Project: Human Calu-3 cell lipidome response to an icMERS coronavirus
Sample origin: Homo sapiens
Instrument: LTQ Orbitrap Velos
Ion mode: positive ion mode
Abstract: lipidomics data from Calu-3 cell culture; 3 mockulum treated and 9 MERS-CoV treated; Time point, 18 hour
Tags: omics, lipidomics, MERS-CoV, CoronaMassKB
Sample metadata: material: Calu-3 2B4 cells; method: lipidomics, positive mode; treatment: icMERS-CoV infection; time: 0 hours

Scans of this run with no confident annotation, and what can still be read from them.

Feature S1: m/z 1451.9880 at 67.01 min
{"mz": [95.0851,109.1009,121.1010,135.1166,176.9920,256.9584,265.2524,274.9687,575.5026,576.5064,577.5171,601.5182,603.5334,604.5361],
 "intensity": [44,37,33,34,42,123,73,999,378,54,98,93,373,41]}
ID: Likely formula C79H146O17P2 ([M+Na]+, ion C79H146NaO17P2+). Likely class: Glycerophospholipids. Confidence 0.78.
Peak assignments: 274.9687 C3H10NaO9P2+ | 265.2524 C18H33O+ | 256.9584 C3H8NaO8P2+ | 176.9920 C3H7NaO5P+ | 95.0851 C7H11+

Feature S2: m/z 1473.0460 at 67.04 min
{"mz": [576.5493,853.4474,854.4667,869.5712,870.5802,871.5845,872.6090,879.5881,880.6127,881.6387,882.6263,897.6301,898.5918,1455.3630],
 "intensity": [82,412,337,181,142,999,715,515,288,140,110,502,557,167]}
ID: Ion formula probably C81H152NO17P2+. Some main peaks are unassigned, so the spectrum may be mixed.

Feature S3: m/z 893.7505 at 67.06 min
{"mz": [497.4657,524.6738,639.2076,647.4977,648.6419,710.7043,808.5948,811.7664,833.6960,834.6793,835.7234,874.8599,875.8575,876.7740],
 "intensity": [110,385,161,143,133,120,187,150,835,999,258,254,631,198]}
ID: Ion formula probably C53H101N2O8+. Another ion of the same compound would help confirm this. Confidence 0.68.
Peak assignments: 835.7234 C51H97NO7+• | 834.6793 C50H92NO8+ (loss of C3H9N) | 833.6960 C50H93N2O7+ (loss of C3H8O) | 497.4657 C30H61N2O3+

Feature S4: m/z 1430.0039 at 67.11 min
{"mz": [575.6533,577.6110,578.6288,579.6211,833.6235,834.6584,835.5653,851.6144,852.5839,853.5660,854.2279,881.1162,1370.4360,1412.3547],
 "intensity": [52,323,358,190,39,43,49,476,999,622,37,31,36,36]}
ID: Ion formula probably C79H147O17P2+. Another ion of the same compound would help confirm this. Some main peaks are unassigned, so the spectrum may be mixed.

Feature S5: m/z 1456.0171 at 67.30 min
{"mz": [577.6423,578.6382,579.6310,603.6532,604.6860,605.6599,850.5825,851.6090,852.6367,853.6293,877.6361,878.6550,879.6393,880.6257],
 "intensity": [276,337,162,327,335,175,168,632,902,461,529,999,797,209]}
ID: Ion formula probably C81H149O17P2+. Another ion of the same compound would help confirm this. Some main peaks are unassigned, so the spectrum may be mixed.

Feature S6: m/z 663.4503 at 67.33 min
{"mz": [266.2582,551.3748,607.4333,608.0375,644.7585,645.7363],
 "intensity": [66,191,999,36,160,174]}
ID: Ion formula C42H64O4P+; adduct and structure open. This scan alone may not settle the call.

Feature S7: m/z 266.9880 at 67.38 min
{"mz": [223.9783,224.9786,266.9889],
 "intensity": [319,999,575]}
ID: Reads as inorganic or metal-containing ion. Confidence 0.80.

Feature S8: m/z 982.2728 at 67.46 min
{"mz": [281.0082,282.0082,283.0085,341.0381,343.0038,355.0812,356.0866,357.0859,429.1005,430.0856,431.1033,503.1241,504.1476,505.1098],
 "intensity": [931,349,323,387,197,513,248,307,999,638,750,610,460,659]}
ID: Reads as siloxane background ion. This scan alone may not settle the call. Confidence 0.93.

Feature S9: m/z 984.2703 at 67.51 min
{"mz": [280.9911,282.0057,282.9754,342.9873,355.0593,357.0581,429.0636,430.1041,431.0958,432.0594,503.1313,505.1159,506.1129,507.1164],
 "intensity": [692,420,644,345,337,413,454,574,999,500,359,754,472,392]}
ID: Reads as siloxane background ion. This scan alone may not settle the call. Confidence 0.93.

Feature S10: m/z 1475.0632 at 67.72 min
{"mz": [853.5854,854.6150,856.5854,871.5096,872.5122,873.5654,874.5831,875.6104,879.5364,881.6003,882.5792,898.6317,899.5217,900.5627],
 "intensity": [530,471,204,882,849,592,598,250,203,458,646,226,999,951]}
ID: Ion formula probably C81H154NO17P2+. Some main peaks are unassigned, so the spectrum may be mixed.

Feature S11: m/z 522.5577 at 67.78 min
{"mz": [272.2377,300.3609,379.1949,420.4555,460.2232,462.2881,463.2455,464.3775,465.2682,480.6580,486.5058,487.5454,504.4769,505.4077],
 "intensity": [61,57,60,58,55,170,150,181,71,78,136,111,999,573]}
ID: Ion formula probably C35H72NO+. This scan alone may not settle the call.

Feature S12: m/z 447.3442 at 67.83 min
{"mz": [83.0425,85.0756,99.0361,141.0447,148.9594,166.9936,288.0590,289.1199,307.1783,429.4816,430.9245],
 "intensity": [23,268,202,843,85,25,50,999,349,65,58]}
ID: Ion formula probably C28H47O4+. This scan alone may not settle the call. Some main peaks are unassigned, so the spectrum may be mixed.

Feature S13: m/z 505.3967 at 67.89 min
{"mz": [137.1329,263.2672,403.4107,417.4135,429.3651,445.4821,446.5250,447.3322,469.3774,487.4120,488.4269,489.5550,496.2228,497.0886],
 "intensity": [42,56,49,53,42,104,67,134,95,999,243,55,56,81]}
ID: Ion formula probably C30H53N2O4+. This scan alone may not settle the call.

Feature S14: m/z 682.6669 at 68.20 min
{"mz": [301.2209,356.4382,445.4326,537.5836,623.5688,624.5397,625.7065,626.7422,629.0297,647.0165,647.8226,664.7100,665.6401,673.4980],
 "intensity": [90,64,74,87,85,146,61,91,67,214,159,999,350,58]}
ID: Ion formula probably C43H88NO4+.

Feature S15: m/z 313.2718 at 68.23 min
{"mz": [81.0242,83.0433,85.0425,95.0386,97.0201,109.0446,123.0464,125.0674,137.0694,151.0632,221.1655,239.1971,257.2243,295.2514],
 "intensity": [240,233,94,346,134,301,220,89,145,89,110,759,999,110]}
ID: Ion formula probably C19H37O3+. This scan alone may not settle the call. Some main peaks are unassigned, so the spectrum may be mixed.

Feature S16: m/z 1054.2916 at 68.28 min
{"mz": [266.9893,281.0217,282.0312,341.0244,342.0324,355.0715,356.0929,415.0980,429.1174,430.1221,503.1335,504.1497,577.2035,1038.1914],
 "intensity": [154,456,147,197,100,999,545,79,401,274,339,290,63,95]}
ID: Reads as siloxane background ion. This scan alone may not settle the call. Confidence 0.93.

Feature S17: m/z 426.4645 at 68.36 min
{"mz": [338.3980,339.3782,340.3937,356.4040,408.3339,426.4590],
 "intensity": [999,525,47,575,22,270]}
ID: Ion formula C28H60NO+; adduct and structure open. This scan alone may not settle the call. Some main peaks are unassigned, so the spectrum may be mixed.

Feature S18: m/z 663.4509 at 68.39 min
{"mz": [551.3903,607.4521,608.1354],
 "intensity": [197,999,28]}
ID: Ion formula C42H64O4P+; adduct and structure open. This scan alone may not settle the call. Some main peaks are unassigned, so the spectrum may be mixed.

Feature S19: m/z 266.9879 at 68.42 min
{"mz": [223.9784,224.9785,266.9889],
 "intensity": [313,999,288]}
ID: Reads as inorganic or metal-containing ion. Confidence 0.80.

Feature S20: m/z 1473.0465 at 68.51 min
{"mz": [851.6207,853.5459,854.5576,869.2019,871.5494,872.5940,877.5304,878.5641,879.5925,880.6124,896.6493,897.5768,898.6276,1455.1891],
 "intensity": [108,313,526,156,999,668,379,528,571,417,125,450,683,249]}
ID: Ion formula probably C81H152NO17P2+. Some main peaks are unassigned, so the spectrum may be mixed.

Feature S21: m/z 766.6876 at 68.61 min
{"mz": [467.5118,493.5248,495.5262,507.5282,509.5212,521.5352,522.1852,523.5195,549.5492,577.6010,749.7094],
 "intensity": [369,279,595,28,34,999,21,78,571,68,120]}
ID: Ion formula C47H92NO6+; adduct and structure open. This scan alone may not settle the call.

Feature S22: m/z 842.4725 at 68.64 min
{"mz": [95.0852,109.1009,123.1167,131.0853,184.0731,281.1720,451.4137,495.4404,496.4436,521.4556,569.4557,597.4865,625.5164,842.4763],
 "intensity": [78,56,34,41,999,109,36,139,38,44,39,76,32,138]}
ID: By mass alone: 109.1009 C8H13+, 95.0852 C7H11+.

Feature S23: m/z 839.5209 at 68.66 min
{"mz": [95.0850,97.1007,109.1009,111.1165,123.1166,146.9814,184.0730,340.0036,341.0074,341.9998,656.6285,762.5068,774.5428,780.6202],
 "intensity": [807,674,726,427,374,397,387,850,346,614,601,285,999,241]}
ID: By mass alone: 123.1166 C9H15+, 111.1165 C8H15+, 109.1009 C8H13+, 97.1007 C7H13+, 95.0850 C7H11+.

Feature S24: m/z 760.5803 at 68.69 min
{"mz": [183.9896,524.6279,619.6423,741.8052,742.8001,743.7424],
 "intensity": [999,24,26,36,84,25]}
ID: Ion formula C42H83NO8P+; adduct and structure open. This scan alone may not settle the call. Some main peaks are unassigned, so the spectrum may be mixed.

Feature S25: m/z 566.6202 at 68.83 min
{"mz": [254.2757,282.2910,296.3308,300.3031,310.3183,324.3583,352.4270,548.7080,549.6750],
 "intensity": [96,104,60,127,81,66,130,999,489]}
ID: Ion formula C38H80NO+; adduct and structure open. This scan alone may not settle the call.

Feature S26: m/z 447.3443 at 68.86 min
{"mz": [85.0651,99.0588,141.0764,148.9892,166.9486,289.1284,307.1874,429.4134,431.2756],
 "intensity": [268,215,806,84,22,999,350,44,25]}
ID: Ion formula probably C28H47O4+. This scan alone may not settle the call. Some main peaks are unassigned, so the spectrum may be mixed.

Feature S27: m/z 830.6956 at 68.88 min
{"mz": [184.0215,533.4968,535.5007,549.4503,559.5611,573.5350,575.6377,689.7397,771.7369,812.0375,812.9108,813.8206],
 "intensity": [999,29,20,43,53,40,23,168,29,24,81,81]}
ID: Ion formula probably C48H97NO7P+. This scan alone may not settle the call. Some main peaks are unassigned, so the spectrum may be mixed.

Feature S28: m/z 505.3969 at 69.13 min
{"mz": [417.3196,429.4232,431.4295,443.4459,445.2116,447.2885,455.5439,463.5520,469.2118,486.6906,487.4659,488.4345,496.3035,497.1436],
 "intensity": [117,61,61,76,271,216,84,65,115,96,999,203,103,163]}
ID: Ion formula probably C30H53N2O4+. This scan alone may not settle the call.

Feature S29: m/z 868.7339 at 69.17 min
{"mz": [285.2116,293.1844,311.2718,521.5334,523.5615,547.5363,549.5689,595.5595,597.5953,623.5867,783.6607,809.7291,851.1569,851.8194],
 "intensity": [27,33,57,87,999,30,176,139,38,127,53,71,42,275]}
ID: Ion formula probably C55H98NO6+.
